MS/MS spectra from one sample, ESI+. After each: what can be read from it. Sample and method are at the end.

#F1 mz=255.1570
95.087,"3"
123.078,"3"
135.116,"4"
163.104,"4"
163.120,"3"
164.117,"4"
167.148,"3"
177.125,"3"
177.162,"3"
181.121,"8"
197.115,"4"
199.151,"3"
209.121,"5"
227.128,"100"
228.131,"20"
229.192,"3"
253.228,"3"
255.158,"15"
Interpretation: Ion formula probably C14H23O4+. The call may need more than this one scan. Confidence 0.50. Retention 5.0 min.
Peak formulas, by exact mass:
- 255.158 C14H23O4+ (precursor)
- 227.128 C12H19O4+
- 181.121 C11H17O2+

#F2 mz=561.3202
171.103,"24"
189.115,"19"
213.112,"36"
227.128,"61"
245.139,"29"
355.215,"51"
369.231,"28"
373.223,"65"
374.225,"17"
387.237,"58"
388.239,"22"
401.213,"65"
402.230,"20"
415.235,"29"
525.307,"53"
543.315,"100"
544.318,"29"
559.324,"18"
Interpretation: Ion formula probably C28H49O11+. Retention 5.1 min.
Peak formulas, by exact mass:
- 543.315 C28H47O10+
- 525.307 C28H45O9+
- 415.235 C21H35O8+
- 387.237 C20H35O7+
- 373.223 C19H33O7+
- 369.231 C20H33O6+
- 355.215 C19H31O6+
- 245.139 C12H21O5+
- 227.128 C12H19O4+
- 213.112 C11H17O4+
- 189.115 C9H17O4+
- 171.103 C9H15O3+

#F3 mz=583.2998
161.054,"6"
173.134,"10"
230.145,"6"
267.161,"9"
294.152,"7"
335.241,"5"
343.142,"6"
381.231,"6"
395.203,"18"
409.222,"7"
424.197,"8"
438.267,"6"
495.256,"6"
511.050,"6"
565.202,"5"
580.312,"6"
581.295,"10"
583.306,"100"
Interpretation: Ion formula probably C28H48NaO11+. Retention 5.1 min.
Peak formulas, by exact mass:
- 583.306 C28H48NaO11+ (precursor)
- 395.203 C19H32NaO7+
- 381.231 C21H33O6+
- 343.142 C16H23O8+
- 335.241 C17H35O6+
- 267.161 C15H23O4+
- 173.134 C13H17+

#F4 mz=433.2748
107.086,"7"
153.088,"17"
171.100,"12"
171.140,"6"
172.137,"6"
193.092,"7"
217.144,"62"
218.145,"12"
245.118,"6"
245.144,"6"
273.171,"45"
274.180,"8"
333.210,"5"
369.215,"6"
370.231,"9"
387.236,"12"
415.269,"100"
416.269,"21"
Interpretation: Possibly a dimer of the ion at 217.144. Mass differences fit H2O to 415.269, C2H6O to 387.236. By mass alone: 171.140 C10H19O2+, 107.086 C8H11+. No confident formula. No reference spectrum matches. Retention 5.2 min.

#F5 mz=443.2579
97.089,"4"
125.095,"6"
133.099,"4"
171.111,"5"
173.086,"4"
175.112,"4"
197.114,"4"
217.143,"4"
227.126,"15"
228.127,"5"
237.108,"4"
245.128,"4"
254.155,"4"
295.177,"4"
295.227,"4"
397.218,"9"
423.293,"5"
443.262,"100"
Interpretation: Mass differences fit C2H6O to 397.218. No confident formula. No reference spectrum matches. Retention 5.3 min.

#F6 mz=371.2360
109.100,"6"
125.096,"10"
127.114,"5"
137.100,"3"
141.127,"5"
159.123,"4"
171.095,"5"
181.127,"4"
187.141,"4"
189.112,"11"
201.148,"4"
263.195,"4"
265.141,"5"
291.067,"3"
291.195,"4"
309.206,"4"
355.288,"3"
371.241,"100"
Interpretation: No confident formula. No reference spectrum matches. Retention 5.6 min.

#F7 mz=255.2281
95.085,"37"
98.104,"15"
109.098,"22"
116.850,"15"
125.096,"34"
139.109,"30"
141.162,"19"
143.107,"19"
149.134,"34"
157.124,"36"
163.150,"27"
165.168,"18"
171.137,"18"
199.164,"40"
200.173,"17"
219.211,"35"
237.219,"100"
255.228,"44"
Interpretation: Ion formula probably C16H31O2+. Retention 5.8 min.

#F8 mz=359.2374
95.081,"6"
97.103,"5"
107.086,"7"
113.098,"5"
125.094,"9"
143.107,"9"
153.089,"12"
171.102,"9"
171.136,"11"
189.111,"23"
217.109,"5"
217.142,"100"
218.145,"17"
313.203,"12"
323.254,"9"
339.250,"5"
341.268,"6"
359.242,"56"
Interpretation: By mass alone: 113.098 C7H13O+, 107.086 C8H11+, 97.103 C7H13+. No confident formula. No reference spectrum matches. Retention 5.8 min.

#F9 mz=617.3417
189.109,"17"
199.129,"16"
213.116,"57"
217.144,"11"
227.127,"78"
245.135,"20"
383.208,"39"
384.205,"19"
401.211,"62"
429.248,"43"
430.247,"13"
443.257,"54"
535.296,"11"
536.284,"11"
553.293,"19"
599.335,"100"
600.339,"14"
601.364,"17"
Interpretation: Mass differences fit H2O to 599.335. Formula candidates: C37H44F3N4O+ 0.77; C33H49N2O9+ 0.16. If right, neutral C37H43F3N4O, [M+H]+. Assuming C37H44F3N4O+: fragment formulas: 599.335 C37H42F3N4+, 430.247 C25H31F3N3+, 384.205 C25H26N3O+, 227.127 C13H17F2O+. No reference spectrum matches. Retention 5.9 min.

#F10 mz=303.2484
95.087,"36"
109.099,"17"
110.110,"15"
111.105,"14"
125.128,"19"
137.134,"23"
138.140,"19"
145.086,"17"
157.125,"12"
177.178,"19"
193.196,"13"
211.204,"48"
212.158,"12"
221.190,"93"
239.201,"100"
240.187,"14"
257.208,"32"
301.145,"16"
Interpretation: Ion formula probably C17H35O4+. This scan alone may not settle the call. Confidence 0.60. Retention 6.0 min.
Peak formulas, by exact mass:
- 239.201 C15H27O2+
- 221.190 C15H25O+
- 211.204 C14H27O+
- 193.196 C14H25+
- 145.086 C7H13O3+
- 137.134 C10H17+
- 95.087 C7H11+

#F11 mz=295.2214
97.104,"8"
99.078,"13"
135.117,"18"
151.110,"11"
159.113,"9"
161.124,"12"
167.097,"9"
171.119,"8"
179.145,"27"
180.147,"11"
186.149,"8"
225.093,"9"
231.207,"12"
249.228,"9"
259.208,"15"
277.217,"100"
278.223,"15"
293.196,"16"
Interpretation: Ion formula probably C18H31O3+. This scan alone may not settle the call. Confidence 0.73. Retention 6.1 min.
Peak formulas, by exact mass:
- 277.217 C18H29O2+
- 259.208 C18H27O+
- 179.145 C12H19O+
- 135.117 C10H15+

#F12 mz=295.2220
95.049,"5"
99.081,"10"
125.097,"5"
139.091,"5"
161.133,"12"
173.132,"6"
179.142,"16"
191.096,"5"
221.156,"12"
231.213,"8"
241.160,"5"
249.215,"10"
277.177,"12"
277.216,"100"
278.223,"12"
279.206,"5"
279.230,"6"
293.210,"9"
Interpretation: Ion formula probably C18H31O3+. This scan alone may not settle the call. Confidence 0.72. Retention 6.1 min.
Peak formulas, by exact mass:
- 277.216 C18H29O2+
- 231.213 C17H27+
- 221.156 C14H21O2+
- 179.142 C12H19O+
- 161.133 C12H17+
- 125.097 C8H13O+
- 99.081 C6H11O+
- 95.049 C6H7O+

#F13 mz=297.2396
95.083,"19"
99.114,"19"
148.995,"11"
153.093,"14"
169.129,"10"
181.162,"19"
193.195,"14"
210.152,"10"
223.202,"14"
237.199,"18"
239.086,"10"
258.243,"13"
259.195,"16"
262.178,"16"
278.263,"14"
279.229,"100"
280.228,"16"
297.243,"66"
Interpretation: Ion formula probably C18H33O3+. This scan alone may not settle the call. Some main peaks are unassigned, so the spectrum may be mixed. Retention 6.3 min.

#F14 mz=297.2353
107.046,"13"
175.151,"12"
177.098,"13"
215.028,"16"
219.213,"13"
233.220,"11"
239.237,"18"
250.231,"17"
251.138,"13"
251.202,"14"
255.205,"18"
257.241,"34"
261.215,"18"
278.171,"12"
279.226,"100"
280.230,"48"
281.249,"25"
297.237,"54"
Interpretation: Mass differences fit H2O to 279.226, 2 H2O to 261.215, CH2O2 + H2O to 233.220. No confident formula. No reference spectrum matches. Retention 6.3 min.

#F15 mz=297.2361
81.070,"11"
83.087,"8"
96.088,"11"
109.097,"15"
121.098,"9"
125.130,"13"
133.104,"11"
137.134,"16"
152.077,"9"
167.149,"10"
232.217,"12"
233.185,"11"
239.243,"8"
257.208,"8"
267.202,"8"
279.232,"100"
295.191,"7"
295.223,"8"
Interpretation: By mass alone: 137.134 C10H17+, 83.087 C6H11+, 81.070 C6H9+. No confident formula. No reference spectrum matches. Retention 6.3 min.

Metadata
Organism or sample type: Mus musculus
Instrument: maXis
Preparation in this study: Mouse samples and SA113 culture extracts (EtOAc/CHCl3 or MeOH) analysed by LC-MS on a maXis qTOF instrument.
Sample metadata: group: G1
Dataset: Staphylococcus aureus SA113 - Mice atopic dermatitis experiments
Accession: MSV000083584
